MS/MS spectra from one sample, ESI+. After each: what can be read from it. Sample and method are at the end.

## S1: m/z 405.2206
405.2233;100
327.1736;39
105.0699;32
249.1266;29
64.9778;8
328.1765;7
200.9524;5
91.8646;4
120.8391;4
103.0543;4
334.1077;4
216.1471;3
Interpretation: Ion formula probably C30H29O+. RT = 407 s.
Peak formulas, by exact mass: 103.0543 C8H7+; 105.0699 C8H9+; 249.1266 C18H17O+ (C12H12 lost); 327.1736 C24H23O+ (C6H6 lost); 405.2233 C30H29O+ precursor

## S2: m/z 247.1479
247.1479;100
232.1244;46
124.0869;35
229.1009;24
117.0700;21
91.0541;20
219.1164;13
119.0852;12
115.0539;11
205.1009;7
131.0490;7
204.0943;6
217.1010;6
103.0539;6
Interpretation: Losses from the precursor: C2H4 to 219.1164, C3H6 to 205.1009. By mass alone: 117.0700 C9H9+, 115.0539 C9H7+, 103.0539 C8H7+, 91.0541 C7H7+. Often a marker: 91.0541 (benzyl or tropylium); isomers are possible. RT = 370 s

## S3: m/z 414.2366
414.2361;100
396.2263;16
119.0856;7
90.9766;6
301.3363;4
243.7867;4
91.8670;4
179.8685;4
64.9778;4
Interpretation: Ion formula probably C21H33N3NaO4+. This ion alone may not settle the call. RT = 350 s

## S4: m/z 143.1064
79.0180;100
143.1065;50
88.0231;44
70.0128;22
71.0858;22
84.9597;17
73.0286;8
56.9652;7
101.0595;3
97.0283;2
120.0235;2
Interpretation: The ion is C8H15O2+. This scan alone may not settle the call. Much of the strong signal is not assigned to this ion. RT = 391 s

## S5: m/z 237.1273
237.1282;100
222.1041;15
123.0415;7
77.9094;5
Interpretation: Ion formula probably C17H17O+. RT = 344 s.
Candidates for C17H16O [M+H]+, with the chance of each: 15% 7-methoxy-1,4-dimethylphenanthrene, COc1ccc2c(ccc3c(C)ccc(C)c32)c1; 85% none of these
Peak formulas, by exact mass: 222.1041 C16H14O+•; 237.1282 C17H17O+ precursor

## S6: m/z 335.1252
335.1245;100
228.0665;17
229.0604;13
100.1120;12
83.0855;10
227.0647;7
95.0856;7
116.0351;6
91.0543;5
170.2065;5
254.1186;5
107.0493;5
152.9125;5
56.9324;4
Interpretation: By mass alone: 107.0493 C7H7O+, 100.1120 C6H14N+, 95.0856 C7H11+, 91.0543 C7H7+, 83.0855 C6H11+. Often a marker: 91.0543 (benzyl or tropylium); isomers are possible. RT = 397 s

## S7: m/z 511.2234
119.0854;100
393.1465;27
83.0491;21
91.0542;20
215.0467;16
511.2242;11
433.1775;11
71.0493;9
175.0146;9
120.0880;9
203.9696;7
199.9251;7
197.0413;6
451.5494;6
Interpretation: Ion formula probably C29H36O6P+. RT = 371 s.
Candidates for C29H35O6P [M+H]+, with the chance of each: 10% CC(C)(c1ccccc1)c1ccc(OP2(=O)OCC(CO)(CO)CO2)c(C(C)(C)c2ccccc2)c1 (in silico); 90% none of these
Peak formulas, by exact mass: 71.0493 C4H7O+; 83.0491 C5H7O+; 91.0542 C7H7+; 119.0854 C9H11+; 175.0146 C6H8O4P+; 215.0467 C9H12O4P+; 433.1775 C23H30O6P+ (C6H6 lost); 511.2242 C29H36O6P+ precursor

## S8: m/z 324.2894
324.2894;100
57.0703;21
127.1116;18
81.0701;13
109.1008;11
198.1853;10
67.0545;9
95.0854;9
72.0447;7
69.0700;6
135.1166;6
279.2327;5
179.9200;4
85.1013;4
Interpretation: A weak lead: FA 18:2;O amide of dimethylamine, C20H37NO2, [M+H]+. RT = 414 s.
Peak formulas, by exact mass: 57.0703 C4H9+; 67.0545 C5H7+; 69.0700 C5H9+; 72.0447 C3H6NO+; 81.0701 C6H9+; 85.1013 C6H13+; 95.0854 C7H11+; 109.1008 C8H13+; 127.1116 C8H15O+ (C12H23NO lost); 135.1166 C10H15+ (C10H23NO2 lost); 198.1853 C12H24NO+ (C8H14O lost); 279.2327 C18H31O2+ (C2H7N lost); 324.2894 C20H38NO2+ precursor

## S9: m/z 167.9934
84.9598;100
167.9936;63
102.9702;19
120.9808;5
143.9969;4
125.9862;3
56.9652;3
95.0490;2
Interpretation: Reads as inorganic or metal-containing ion. RT = 349 s

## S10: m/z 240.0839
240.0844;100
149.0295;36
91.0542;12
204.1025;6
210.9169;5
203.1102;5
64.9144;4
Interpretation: C15H14NS+; most likely C15H13NS as [M+H]+. No structure assigned. RT = 362 s.
Candidates for C15H13NS [M+H]+, with the chance of each: 20% 2-(2-phenylethyl)-1,3-benzothiazole, c1ccc(CCc2nc3ccccc3s2)cc1; 80% none of these
Peak formulas, by exact mass: 91.0542 C7H7+ (C8H7NS lost); 149.0295 C8H7NS+•; 240.0844 C15H14NS+ precursor

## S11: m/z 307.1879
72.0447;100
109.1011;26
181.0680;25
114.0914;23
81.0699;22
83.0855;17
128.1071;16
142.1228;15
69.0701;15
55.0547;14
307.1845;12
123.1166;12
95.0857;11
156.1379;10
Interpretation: By mass alone: 142.1228 C8H16NO+, 128.1071 C7H14NO+, 123.1166 C9H15+, 114.0914 C6H12NO+, 109.1011 C8H13+, 95.0857 C7H11+, 83.0855 C6H11+, 81.0699 C6H9+, 72.0447 C3H6NO+, 69.0701 C5H9+, 55.0547 C4H7+. RT = 399 s

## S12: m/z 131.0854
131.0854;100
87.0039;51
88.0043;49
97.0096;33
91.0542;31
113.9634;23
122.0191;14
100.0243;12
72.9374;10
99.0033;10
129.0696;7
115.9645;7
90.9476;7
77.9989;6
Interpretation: Ion formula probably C10H11+. Much of the strong signal is not assigned to this ion. RT = 412 s

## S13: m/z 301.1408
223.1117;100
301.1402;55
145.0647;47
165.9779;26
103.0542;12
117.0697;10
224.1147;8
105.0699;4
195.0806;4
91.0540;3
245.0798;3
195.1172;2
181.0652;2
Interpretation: By mass alone: 117.0697 C9H9+, 103.0542 C8H7+. RT = 398 s

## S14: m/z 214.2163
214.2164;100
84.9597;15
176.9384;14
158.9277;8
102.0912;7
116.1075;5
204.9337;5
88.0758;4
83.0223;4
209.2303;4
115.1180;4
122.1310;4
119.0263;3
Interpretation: Ion formula probably C13H28NO+. This spectrum alone may not be enough to confirm it. RT = 370 s

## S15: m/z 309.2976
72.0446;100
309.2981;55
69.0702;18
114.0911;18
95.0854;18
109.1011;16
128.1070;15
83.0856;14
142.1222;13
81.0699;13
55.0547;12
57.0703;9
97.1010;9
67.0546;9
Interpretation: By mass alone: 109.1011 C8H13+, 97.1010 C7H13+, 95.0854 C7H11+, 83.0856 C6H11+, 81.0699 C6H9+, 72.0446 C3H6NO+, 69.0702 C5H9+, 67.0546 C5H7+, 57.0703 C4H9+, 55.0547 C4H7+. RT = 403 s

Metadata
Organism or sample type: Marinobacter
Instrument: Q Exactive
Preparation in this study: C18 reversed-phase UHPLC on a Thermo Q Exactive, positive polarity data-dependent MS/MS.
Dataset: Bacterial inhibitory zone exp 20190118
Accession: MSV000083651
